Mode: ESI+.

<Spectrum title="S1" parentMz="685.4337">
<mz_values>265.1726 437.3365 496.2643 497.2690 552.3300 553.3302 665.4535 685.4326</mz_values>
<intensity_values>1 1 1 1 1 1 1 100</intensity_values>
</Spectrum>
Ion formula probably C42H63NaO4P+. This ion alone may not settle the call. RT 10.2 min.

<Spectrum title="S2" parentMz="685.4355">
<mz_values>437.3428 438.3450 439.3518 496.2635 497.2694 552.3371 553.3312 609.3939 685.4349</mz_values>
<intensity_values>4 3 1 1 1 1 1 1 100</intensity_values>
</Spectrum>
Ion formula probably C42H63NaO4P+. This ion alone may not settle the call. RT 10.3 min.

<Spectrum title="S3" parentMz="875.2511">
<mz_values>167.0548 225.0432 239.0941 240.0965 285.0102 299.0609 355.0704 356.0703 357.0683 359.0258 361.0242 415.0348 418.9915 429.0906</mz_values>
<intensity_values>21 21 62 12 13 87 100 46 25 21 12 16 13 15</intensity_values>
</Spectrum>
Likely siloxane background ion. RT 10.3 min.

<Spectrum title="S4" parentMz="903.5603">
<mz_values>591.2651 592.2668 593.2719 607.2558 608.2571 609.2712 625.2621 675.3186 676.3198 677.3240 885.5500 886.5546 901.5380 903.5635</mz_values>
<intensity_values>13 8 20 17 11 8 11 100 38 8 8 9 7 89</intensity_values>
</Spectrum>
Ion formula probably C55H75N4O7+. This scan alone may not settle the call. RT 10.3 min.
Fragment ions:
903.5635 precursor
885.5500 C55H73N4O6+ loss of H2O
675.3186 C40H43N4O6+
625.2621 C35H37N4O7+
609.2712 C35H37N4O6+
607.2558 C35H35N4O6+
592.2668 C37H38NO6+

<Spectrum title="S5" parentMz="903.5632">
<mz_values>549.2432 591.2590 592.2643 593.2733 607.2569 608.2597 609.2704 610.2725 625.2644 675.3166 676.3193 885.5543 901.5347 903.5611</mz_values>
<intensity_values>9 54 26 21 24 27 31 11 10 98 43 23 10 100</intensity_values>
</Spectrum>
C55H75N4O7+; most likely C55H74N4O7 as [M+H]+. No structure assigned. This scan alone may not settle the call. RT 10.4 min.
Fragment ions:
903.5611 precursor
885.5543 C55H73N4O6+ loss of H2O
675.3166 C40H43N4O6+
625.2644 C35H37N4O7+
609.2704 C35H37N4O6+
608.2597 C35H36N4O6+•
607.2569 C35H35N4O6+
593.2733 C35H37N4O5+
591.2590 C35H35N4O5+

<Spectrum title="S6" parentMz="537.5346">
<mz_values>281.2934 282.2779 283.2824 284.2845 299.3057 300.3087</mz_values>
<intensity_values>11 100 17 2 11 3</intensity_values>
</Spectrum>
Tentatively N-[2-(hexadecanoylamino)ethyl]hexadecanamide, CCCCCCCCCCCCCCCC(=O)NCCNC(=O)CCCCCCCCCCCCCCC or a related isomer (C34H68N2O2, [M+H]+). RT 10.4 min.
Chance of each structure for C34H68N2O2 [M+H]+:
N-[2-(hexadecanoylamino)ethyl]hexadecanamide, CCCCCCCCCCCCCCCC(=O)NCCNC(=O)CCCCCCCCCCCCCCC (68%)
not listed (32%)
Fragment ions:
299.3057 C18H39N2O+
282.2779 C18H36NO+
281.2934 C18H37N2+

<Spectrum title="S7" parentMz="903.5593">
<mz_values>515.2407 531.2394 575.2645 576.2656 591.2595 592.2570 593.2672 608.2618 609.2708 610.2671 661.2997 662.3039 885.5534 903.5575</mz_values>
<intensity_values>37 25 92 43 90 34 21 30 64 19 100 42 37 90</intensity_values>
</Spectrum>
C55H75N4O7+; most likely C55H74N4O7 as [M+H]+. No structure assigned. This scan alone may not settle the call. RT 10.4 min.
Fragment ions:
903.5575 precursor
885.5534 C55H73N4O6+ loss of H2O
661.2997 C39H41N4O6+
610.2671 C36H38N2O7+•
609.2708 C35H37N4O6+
608.2618 C37H38NO7+
593.2672 C36H37N2O6+
592.2570 C36H36N2O6+•
591.2595 C35H35N4O5+
575.2645 C35H35N4O4+
515.2407 C32H35O6+

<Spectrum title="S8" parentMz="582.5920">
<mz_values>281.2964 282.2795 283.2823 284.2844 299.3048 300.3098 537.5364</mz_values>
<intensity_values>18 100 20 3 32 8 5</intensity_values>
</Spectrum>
[M+NH4]+ of C36H72N2O2; probably N-[2-(hexadecanoylamino)ethyl]octadecanamide, CCCCCCCCCCCCCCCCCC(=O)NCCNC(=O)CCCCCCCCCCCCCCC or a near isomer. RT 10.4 min.
Chance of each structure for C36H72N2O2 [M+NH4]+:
N-[2-(hexadecanoylamino)ethyl]octadecanamide, CCCCCCCCCCCCCCCCCC(=O)NCCNC(=O)CCCCCCCCCCCCCCC (71%)
not listed (29%)
Fragment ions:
537.5364 C34H69N2O2+ loss of C2H7N
299.3048 C18H39N2O+
282.2795 C18H36NO+

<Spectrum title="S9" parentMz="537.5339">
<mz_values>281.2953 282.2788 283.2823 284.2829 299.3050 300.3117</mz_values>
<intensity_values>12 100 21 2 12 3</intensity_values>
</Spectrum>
Tentatively N-[2-(hexadecanoylamino)ethyl]hexadecanamide, CCCCCCCCCCCCCCCC(=O)NCCNC(=O)CCCCCCCCCCCCCCC or a related isomer (C34H68N2O2, [M+H]+). Likely class: Fatty Acyls. RT 10.4 min.
Chance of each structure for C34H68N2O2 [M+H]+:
N-[2-(hexadecanoylamino)ethyl]hexadecanamide, CCCCCCCCCCCCCCCC(=O)NCCNC(=O)CCCCCCCCCCCCCCC (68%)
not listed (32%)
Fragment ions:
299.3050 C18H39N2O+
282.2788 C18H36NO+
281.2953 C18H37N2+

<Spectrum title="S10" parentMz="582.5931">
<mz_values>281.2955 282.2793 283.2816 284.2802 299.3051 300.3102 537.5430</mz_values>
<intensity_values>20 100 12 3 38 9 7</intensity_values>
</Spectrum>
[M+NH4]+ of C36H72N2O2; probably N-[2-(hexadecanoylamino)ethyl]octadecanamide, CCCCCCCCCCCCCCCCCC(=O)NCCNC(=O)CCCCCCCCCCCCCCC or a near isomer. RT 10.5 min.
Chance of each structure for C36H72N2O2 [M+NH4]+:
N-[2-(hexadecanoylamino)ethyl]octadecanamide, CCCCCCCCCCCCCCCCCC(=O)NCCNC(=O)CCCCCCCCCCCCCCC (71%)
not listed (29%)
Fragment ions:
299.3051 C18H39N2O+
282.2793 C18H36NO+
281.2955 C18H37N2+

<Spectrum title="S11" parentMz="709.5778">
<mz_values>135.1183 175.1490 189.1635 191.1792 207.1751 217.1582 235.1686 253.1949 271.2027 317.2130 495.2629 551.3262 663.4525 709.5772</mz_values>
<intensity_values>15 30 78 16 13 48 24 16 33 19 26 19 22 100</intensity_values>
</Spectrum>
Ion formula probably C46H77O5+. This scan alone may not settle the call. RT 10.5 min.
Chance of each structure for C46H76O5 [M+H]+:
C=C(C)C12CC(OC(=O)CCCCCCCCCCCCCCC)C3(CCC4(C)C(CCC5C6(C)CCC(O)C(C)(C)C6CCC54C)C13)C(=O)O2 (16%)
not listed (84%)
Fragment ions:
709.5772 precursor
253.1949 C19H25+
235.1686 C15H23O2+
217.1582 C15H21O+
207.1751 C14H23O+
191.1792 C14H23+
189.1635 C14H21+

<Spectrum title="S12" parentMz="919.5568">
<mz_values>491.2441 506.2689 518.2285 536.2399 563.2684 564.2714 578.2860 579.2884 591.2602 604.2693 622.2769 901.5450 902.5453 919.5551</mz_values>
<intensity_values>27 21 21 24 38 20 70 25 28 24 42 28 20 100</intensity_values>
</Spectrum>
Ion formula probably C55H75N4O8+. This ion alone may not settle the call. RT 10.5 min.
Fragment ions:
919.5551 precursor
901.5450 C55H73N4O7+ loss of H2O
622.2769 C38H40NO7+
604.2693 C38H38NO6+
591.2602 C35H35N4O5+
578.2860 C32H40N3O7+
563.2684 C36H37NO5+•
518.2285 C29H32N3O6+
506.2689 C34H36NO3+

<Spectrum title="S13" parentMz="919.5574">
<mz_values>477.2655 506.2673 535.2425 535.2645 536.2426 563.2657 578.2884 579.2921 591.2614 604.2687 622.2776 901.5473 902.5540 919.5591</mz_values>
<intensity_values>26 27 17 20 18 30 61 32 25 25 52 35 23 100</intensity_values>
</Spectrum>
Ion formula probably C55H75N4O8+. This ion alone may not settle the call. RT 10.5 min.
Fragment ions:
919.5591 precursor
902.5540 C55H74N4O7+•
901.5473 C55H73N4O7+ loss of H2O
622.2776 C38H40NO7+
604.2687 C38H38NO6+
591.2614 C35H35N4O5+
579.2921 C34H43O8+
536.2426 C34H34NO5+
535.2645 C30H37N3O6+•
535.2425 C30H35N2O7+
506.2673 C34H36NO3+

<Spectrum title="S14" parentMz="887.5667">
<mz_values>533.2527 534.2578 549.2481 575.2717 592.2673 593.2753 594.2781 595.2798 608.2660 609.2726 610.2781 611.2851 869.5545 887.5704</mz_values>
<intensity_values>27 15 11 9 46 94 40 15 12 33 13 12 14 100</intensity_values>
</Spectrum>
C55H75N4O6+; most likely C55H74N4O6 as [M+H]+. No structure assigned. This scan alone may not settle the call. RT 10.5 min.
Chance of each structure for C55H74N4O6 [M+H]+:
Bacteriochlorophyll B, CC=C1c2cc3[nH]c4c(c3C)C(=O)C(C(=O)OC)c4c3nc(cc4[nH]c(cc(n2)C1C)c(C(C)=O)c4C)C(C)C3CCC(=O)OCC=C(C)CCCC(C)CCCC(C)CCCC(C)C (12%)
C=Cc1c(=CO)c2cc3nc(c4c5nc(cc6[nH]c(cc1[nH]2)c(C)c6CC)=C(C)C5=C(O)C4C(=O)OC)C(CCC(=O)OCC=C(C)CCCC(C)CCCC(C)CCCC(C)C)C3C (3%)
C=Cc1c2[nH]c(c1C)C=C1NC(=C3c4[nH]c(c(C)c4C(=O)C3C(=O)OC)C=c3[nH]c(c(C=O)c3CC)=C2)C(CCC(=O)OCC=C(C)CCCC(C)CCCC(C)CCCC(C)C)C1C (3%)
not listed (82%)
Fragment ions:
887.5704 precursor
869.5545 C55H73N4O5+ loss of H2O
611.2851 C35H39N4O6+
609.2726 C35H37N4O6+
593.2753 C35H37N4O5+
592.2673 C37H38NO6+
549.2481 C33H33N4O4+
534.2578 C30H36N3O6+
533.2527 C33H33N4O3+

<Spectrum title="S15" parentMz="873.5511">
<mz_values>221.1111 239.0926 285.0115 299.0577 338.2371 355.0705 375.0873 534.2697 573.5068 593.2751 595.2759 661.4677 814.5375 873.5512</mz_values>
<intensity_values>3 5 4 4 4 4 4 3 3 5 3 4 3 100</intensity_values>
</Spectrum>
Likely siloxane background ion. This scan alone may not settle the call. RT 10.5 min.

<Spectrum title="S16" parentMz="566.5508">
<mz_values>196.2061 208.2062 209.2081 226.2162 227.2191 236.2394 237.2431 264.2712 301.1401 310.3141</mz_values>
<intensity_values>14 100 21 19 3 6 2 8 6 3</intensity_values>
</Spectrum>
C36H72NO3+; most likely C36H71NO3 as [M+H]+. No structure assigned. Likely class: Sphingolipids. This scan alone may not settle the call. RT 10.6 min.
Fragment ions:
226.2162 C14H28NO+
208.2062 C14H26N+
196.2061 C13H26N+

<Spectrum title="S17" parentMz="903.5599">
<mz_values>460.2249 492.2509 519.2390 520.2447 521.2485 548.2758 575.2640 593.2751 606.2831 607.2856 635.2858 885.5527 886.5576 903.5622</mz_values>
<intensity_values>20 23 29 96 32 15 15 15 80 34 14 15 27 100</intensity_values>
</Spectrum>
C55H75N4O7+; most likely C55H74N4O7 as [M+H]+. No structure assigned. This scan alone may not settle the call. RT 10.7 min.
Fragment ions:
903.5622 precursor
886.5576 C55H74N4O6+•
885.5527 C55H73N4O6+ loss of H2O
635.2858 C37H39N4O6+
606.2831 C38H40NO6+
593.2751 C35H37N4O5+
575.2640 C35H35N4O4+
548.2758 C31H38N3O6+
520.2447 C29H34N3O6+

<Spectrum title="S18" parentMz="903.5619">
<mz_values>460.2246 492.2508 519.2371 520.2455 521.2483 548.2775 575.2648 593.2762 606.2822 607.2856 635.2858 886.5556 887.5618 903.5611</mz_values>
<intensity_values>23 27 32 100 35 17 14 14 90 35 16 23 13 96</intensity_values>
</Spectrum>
C55H75N4O7+; most likely C55H74N4O7 as [M+H]+. No structure assigned. This scan alone may not settle the call. RT 10.7 min.
Fragment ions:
903.5611 precursor
886.5556 C55H74N4O6+•
635.2858 C37H39N4O6+
606.2822 C38H40NO6+
593.2762 C35H37N4O5+
575.2648 C35H35N4O4+

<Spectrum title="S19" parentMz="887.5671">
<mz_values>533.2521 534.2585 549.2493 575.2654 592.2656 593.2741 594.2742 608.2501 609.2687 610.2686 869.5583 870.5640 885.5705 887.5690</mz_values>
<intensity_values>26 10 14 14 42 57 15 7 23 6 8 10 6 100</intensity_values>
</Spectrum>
C55H75N4O6+; most likely C55H74N4O6 as [M+H]+. No structure assigned. This scan alone may not settle the call. RT 10.7 min.
Chance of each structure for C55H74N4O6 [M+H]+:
Bacteriochlorophyll B, CC=C1c2cc3[nH]c4c(c3C)C(=O)C(C(=O)OC)c4c3nc(cc4[nH]c(cc(n2)C1C)c(C(C)=O)c4C)C(C)C3CCC(=O)OCC=C(C)CCCC(C)CCCC(C)CCCC(C)C (12%)
C=Cc1c(=CO)c2cc3nc(c4c5nc(cc6[nH]c(cc1[nH]2)c(C)c6CC)=C(C)C5=C(O)C4C(=O)OC)C(CCC(=O)OCC=C(C)CCCC(C)CCCC(C)CCCC(C)C)C3C (3%)
C=Cc1c2[nH]c(c1C)C=C1NC(=C3c4[nH]c(c(C)c4C(=O)C3C(=O)OC)C=c3[nH]c(c(C=O)c3CC)=C2)C(CCC(=O)OCC=C(C)CCCC(C)CCCC(C)CCCC(C)C)C1C (3%)
not listed (82%)
Fragment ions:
887.5690 precursor
870.5640 C55H74N4O5+•
869.5583 C55H73N4O5+ loss of H2O
609.2687 C35H37N4O6+
594.2742 C36H38N2O6+•
593.2741 C35H37N4O5+
592.2656 C35H36N4O5+•
575.2654 C35H35N4O4+
549.2493 C33H33N4O4+

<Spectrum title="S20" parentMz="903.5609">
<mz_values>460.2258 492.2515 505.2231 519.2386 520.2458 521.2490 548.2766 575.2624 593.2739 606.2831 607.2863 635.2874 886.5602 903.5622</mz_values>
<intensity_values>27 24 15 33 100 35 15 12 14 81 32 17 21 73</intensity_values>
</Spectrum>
C55H75N4O7+; most likely C55H74N4O7 as [M+H]+. No structure assigned. This scan alone may not settle the call. RT 10.7 min.
Fragment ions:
903.5622 precursor
886.5602 C55H74N4O6+•
635.2874 C37H39N4O6+
606.2831 C38H40NO6+
593.2739 C35H37N4O5+
460.2258 C32H30NO2+

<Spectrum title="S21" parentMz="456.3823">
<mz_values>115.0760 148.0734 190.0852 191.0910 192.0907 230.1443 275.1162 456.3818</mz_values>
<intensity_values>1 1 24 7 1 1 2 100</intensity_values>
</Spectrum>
Formula candidates: C30H50NO2+ 0.59. The first would be C30H49NO2 as [M+H]+. If C30H50NO2+: peaks explained: 190.0852 C11H12NO2+, 115.0760 C6H11O2+. RT 10.7 min.

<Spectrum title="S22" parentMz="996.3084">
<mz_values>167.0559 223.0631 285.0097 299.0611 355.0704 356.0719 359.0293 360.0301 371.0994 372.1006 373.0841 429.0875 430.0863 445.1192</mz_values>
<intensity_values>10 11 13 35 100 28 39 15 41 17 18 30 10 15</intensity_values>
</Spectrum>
Likely siloxane background ion. RT 10.8 min.

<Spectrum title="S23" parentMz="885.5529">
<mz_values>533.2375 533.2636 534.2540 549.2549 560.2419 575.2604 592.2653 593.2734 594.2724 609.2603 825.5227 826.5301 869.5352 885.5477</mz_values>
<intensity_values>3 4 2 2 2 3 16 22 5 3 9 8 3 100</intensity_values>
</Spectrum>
Ion formula probably C55H73N4O6+. This scan alone may not settle the call. RT 10.8 min.
Chance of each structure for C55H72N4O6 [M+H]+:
CC=C1c2cc3[nH]c4c(c5nc(cc6[nH]c(cc(n2)C1C)c(C(C)=O)c6C)C(C)C5CCC(=O)OCC=C(C)CCCC(C)CCCC(C)CCC=C(C)C)C(C(=O)OC)=C(O)c4c3C (10%)
CC=C1c2cc3[nH]c4c(c3C)C(=O)C(C(=O)OC)=c4c3nc(cc4[nH]c(cc(n2)C1C)c(=C(C)O)c4C)C(C)C3CCC(=O)OCC=C(C)CCCC(C)CCCC(C)CCC=C(C)C (10%)
CCC1c2cc3[nH]c4c(c3C)C(=O)C(C(=O)OC)=c4c3nc(cc4[nH]c(cc(n2)C1C)c(=C(C)O)c4C)C(C)C3CCC(=O)OCC=C(C)CCCC(C)CCC=C(C)CCC=C(C)C (7%)
Pheophytin-b, C=Cc1c(C)c2cc3nc(c4c5[nH]c(cc6nc(cc1[nH]2)C(C=O)=C6CC)c(C)c5C(=O)C4C(=O)OC)C(CCC(=O)OCC=C(C)CCCC(C)CCCC(C)CCCC(C)C)C3C (4%)
not listed (69%)
Fragment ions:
885.5477 precursor
869.5352 C55H71N3O6+•
826.5301 C54H70N2O5+•
825.5227 C54H69N2O5+ loss of CH4N2O
593.2734 C35H37N4O5+
592.2653 C35H36N4O5+•
560.2419 C36H34NO5+
534.2540 C39H34O2+•
533.2636 C31H37N2O6+
533.2375 C29H33N4O6+

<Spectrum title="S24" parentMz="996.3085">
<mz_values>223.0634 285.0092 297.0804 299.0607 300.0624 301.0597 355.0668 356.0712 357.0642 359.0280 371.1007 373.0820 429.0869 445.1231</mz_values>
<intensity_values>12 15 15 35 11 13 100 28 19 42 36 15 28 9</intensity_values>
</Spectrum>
Likely siloxane background ion. RT 10.8 min.

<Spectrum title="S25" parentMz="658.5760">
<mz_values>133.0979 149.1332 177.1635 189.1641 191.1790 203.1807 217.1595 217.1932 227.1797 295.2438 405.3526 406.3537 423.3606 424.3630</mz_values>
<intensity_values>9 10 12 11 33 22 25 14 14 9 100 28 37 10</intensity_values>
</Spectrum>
Ion formula probably C42H76NO4+. This scan alone may not settle the call. Some main peaks are unassigned, so the spectrum may be mixed. RT 10.8 min.

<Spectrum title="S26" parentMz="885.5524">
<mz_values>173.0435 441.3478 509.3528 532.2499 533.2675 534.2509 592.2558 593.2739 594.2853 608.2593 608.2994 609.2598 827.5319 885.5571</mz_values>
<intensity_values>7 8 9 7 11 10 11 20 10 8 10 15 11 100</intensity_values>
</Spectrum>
Ion formula probably C55H73N4O6+. RT 10.8 min.
Chance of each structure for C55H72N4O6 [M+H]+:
C=CC1=C(C)C2=NC1=CC1=NC(=C(CC)C1=CO)C=c1[nH]c3c(c1C)C(=O)C(C(=O)OC)C=3C1=NC(=C2)C(C)C1CCC(=O)OCC=C(C)CCCC(C)CCCC(C)CCCC(C)C (12%)
C=CC1=C(C)C2=NC1=CC1=NC(=C(CC)C1=CO)C=C1N=C3C(=C1C)C(=O)C(C(=O)OC)C3=C1NC(=C2)C(C)C1CCC(=O)OCC=C(C)CCCC(C)CCCC(C)CCCC(C)C (4%)
not listed (84%)
Fragment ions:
885.5571 precursor
827.5319 C54H71N2O5+ loss of CH2N2O
608.2994 C38H42NO6+
608.2593 C35H36N4O6+•
594.2853 C37H40NO6+
593.2739 C35H37N4O5+
592.2558 C36H36N2O6+•
534.2509 C34H34N2O4+•
533.2675 C36H37O4+
532.2499 C35H34NO4+
509.3528 C35H45N2O+
441.3478 C28H45N2O2+
173.0435 C7H9O5+

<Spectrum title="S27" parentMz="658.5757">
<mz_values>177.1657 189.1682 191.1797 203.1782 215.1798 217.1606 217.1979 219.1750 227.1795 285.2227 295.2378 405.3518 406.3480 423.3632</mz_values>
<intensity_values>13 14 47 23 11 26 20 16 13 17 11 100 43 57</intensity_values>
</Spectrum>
Ion formula probably C42H76NO4+. This scan alone may not settle the call. Some main peaks are unassigned, so the spectrum may be mixed. RT 10.8 min.

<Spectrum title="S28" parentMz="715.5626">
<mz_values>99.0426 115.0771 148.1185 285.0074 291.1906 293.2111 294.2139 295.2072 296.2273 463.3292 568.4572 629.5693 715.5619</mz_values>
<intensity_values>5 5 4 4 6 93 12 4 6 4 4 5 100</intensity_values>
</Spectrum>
Ion formula probably C46H76NaO4+. This scan alone may not settle the call. RT 10.8 min.
Fragment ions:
715.5619 precursor
293.2111 C18H29O3+

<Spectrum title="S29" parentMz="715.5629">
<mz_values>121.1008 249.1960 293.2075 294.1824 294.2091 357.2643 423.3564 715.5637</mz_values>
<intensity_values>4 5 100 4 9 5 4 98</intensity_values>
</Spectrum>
Ion formula probably C46H76NaO4+. This scan alone may not settle the call. RT 10.9 min.
Fragment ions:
715.5637 precursor
293.2075 C16H30NaO3+
121.1008 C9H13+

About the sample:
Sample origin: Atta texana
MS platform: maXis
Study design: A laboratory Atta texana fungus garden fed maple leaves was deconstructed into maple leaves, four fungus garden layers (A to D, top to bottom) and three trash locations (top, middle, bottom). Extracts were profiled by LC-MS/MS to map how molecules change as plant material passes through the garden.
Run details: setting: trash location TT; material: ant trash material; extract: dichloromethane-methanol (2:1); method: C18 reversed phase LC, maXis Q-TOF, ESI positive
Project: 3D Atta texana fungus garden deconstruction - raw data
Tags: Atta texana, Fungus-growing Atta texana
